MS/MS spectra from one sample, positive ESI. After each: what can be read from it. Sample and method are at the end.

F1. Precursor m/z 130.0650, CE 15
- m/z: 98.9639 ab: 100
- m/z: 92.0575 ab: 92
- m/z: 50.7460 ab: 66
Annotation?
Ion formula probably C9H8N+. This scan alone may not settle the call. Much of the strong signal is not assigned to this ion. The spectrum may be mixed. It comes off at 216 s.

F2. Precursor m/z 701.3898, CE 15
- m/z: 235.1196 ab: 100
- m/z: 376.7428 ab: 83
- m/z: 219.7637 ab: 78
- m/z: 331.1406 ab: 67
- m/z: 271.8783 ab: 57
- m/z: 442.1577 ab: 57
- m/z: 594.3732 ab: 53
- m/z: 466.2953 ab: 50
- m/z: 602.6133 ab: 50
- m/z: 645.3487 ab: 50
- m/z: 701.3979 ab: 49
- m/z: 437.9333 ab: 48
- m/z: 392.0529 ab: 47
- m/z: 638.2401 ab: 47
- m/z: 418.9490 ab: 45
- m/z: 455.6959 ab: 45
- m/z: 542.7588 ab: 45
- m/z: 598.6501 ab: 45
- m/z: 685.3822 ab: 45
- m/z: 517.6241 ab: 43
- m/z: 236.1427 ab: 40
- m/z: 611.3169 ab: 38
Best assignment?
Ion formula probably C30H62NaO16+. Another ion of the same compound would help confirm this. Much of the strong signal is not assigned to this ion. It comes off at 232 s.

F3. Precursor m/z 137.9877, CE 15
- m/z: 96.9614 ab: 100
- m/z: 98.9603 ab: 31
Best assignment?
Likely inorganic or metal-containing ion. This scan alone may not settle the call. Confidence 0.78. It comes off at 247 s.

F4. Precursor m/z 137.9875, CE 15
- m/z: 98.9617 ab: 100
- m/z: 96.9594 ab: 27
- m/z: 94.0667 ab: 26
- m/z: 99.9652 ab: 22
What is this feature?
Likely inorganic or metal-containing ion. This scan alone may not settle the call. Confidence 0.78. It comes off at 207 s.

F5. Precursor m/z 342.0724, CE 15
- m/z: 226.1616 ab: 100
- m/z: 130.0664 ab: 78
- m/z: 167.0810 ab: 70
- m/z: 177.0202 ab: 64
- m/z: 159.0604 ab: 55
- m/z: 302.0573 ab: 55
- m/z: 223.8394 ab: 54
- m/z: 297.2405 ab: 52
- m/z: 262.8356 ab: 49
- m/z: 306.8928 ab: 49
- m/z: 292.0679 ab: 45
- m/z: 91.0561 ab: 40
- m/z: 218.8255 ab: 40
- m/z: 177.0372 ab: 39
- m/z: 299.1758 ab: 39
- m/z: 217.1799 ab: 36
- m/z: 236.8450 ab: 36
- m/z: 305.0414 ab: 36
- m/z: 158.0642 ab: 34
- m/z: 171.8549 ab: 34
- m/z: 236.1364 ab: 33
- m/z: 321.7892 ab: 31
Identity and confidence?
The ion is C17H16N3OS2+. This scan alone may not settle the call. Much of the strong signal is not assigned to this ion. It comes off at 233 s.

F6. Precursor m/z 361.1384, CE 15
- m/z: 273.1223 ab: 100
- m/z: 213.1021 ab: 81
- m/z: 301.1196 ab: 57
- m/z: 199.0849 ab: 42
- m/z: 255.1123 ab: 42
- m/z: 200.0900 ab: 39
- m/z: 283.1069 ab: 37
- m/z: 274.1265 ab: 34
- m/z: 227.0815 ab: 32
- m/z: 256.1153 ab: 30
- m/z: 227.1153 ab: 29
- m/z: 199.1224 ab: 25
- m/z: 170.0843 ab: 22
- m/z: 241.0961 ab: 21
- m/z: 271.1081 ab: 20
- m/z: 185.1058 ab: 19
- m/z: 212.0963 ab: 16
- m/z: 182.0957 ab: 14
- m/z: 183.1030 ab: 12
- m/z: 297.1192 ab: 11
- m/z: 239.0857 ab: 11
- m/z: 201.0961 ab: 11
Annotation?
Ion formula probably C18H21N2O6+. Confidence 0.67. It comes off at 254 s.

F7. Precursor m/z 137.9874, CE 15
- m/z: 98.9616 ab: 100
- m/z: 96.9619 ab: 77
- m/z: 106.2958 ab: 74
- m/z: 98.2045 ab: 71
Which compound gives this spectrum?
Likely inorganic or metal-containing ion. This scan alone may not settle the call. Confidence 0.78. It comes off at 223 s.

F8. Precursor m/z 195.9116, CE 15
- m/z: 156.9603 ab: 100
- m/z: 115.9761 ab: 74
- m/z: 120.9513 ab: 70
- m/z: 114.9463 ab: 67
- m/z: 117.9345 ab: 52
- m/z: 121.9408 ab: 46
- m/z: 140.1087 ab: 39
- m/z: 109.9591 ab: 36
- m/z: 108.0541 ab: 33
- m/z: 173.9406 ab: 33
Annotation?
Likely inorganic or metal-containing ion. This scan alone may not settle the call. Confidence 0.78. It comes off at 252 s.

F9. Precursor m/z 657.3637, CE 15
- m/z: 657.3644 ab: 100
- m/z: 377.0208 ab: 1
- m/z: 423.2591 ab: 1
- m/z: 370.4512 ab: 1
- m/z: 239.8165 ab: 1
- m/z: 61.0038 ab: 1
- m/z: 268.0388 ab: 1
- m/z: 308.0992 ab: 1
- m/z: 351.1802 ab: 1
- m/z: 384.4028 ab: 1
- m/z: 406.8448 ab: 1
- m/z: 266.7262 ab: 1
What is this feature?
Ion formula probably C28H58NaO15+. Another ion of the same compound would help confirm this. It comes off at 209 s.

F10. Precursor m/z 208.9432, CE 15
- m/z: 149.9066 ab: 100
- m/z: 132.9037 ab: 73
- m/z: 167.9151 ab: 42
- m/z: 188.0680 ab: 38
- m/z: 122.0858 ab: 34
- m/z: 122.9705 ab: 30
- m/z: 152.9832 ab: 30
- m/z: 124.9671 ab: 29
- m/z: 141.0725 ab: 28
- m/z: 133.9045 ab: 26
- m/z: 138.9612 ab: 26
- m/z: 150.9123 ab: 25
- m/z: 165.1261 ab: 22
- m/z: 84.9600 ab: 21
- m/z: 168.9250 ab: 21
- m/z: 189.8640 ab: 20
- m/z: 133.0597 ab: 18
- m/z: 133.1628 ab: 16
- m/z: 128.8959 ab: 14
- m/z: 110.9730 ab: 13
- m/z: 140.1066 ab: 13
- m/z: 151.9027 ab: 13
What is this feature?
Likely inorganic or metal-containing ion. This scan alone may not settle the call. Confidence 0.78. It comes off at 223 s.

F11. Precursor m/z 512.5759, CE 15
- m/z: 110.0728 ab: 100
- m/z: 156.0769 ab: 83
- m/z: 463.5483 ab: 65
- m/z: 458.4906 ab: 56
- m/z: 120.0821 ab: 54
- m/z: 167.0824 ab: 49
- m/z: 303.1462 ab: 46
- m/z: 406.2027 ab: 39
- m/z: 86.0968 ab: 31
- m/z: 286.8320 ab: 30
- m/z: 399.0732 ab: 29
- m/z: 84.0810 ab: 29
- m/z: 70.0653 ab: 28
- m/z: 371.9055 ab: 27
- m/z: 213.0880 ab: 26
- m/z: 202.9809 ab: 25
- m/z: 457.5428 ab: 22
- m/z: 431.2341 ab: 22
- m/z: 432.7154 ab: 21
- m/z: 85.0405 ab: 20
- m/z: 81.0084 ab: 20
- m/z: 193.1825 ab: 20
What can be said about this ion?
Likely multiply charged ion. Another ion of the same compound would help confirm this. Confidence 0.90. The spectrum may be mixed. It comes off at 234 s.

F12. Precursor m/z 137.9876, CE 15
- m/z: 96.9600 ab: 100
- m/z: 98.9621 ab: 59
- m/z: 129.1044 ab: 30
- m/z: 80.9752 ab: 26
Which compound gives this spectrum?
Likely inorganic or metal-containing ion. This scan alone may not settle the call. Confidence 0.78. It comes off at 231 s.

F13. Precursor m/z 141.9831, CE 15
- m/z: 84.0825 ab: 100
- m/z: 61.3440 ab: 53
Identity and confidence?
Likely inorganic or metal-containing ion. This scan alone may not settle the call. Confidence 0.74. The spectrum may be mixed. It comes off at 241 s.

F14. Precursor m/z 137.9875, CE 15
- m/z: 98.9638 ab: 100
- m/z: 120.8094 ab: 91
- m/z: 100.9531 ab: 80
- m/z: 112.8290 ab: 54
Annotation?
Likely inorganic or metal-containing ion. This scan alone may not settle the call. Confidence 0.78. It comes off at 215 s.

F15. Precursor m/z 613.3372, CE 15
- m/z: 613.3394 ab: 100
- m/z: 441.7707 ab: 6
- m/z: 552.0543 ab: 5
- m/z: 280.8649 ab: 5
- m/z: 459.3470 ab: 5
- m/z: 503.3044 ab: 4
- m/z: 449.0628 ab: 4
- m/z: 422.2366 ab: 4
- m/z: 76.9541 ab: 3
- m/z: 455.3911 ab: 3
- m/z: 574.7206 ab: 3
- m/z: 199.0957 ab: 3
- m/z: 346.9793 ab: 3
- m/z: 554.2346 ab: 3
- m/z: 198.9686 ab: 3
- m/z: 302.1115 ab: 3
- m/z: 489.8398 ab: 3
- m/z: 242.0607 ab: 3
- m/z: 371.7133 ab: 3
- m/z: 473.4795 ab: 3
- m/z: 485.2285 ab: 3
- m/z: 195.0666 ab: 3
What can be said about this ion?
Ion formula probably C26H54NaO14+. Another ion of the same compound would help confirm this. It comes off at 194 s.

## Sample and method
Acquired on: Waters SYNAPT G2-S
